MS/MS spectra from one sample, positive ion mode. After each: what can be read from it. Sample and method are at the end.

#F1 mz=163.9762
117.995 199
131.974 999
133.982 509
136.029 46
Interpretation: Reads as inorganic or metal-containing ion. A better scan would help confirm this. Elutes at 1107 s.

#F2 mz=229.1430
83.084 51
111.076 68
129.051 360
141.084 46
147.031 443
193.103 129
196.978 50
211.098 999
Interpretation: Best ion formula, uncertain: C12H21O4+. A better scan would help confirm this. Much of the strong signal is not assigned to this ion. Elutes at 1108 s.

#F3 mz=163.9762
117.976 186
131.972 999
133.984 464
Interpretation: Reads as inorganic or metal-containing ion. A better scan would help confirm this. Elutes at 1108 s.

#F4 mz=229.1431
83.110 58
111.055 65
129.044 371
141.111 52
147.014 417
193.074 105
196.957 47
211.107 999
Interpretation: Best ion formula, uncertain: C12H21O4+. A better scan would help confirm this. Much of the strong signal is not assigned to this ion. Elutes at 1109 s.

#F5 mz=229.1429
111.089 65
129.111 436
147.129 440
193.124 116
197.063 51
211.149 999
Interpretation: Composition C12H21O4+; not identified further. A better scan would help confirm this. Much of the strong signal is not assigned to this ion. Elutes at 1110 s.

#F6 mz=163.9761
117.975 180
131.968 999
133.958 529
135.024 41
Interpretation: Reads as inorganic or metal-containing ion. A better scan would help confirm this. Elutes at 1110 s.

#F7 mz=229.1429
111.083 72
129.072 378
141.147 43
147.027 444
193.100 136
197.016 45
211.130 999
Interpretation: Best ion formula, uncertain: C12H21O4+. A better scan would help confirm this. Elutes at 1111 s.

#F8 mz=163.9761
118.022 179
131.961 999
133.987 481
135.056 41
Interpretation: Reads as inorganic or metal-containing ion. A better scan would help confirm this. Elutes at 1112 s.

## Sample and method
Organism or sample type: Homo sapiens
MS platform: LTQ Orbitrap Velos (Thermo Scientific)
Preparation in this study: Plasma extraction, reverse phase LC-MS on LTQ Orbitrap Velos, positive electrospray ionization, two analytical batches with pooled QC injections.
Sample metadata: material: maternal plasma
Data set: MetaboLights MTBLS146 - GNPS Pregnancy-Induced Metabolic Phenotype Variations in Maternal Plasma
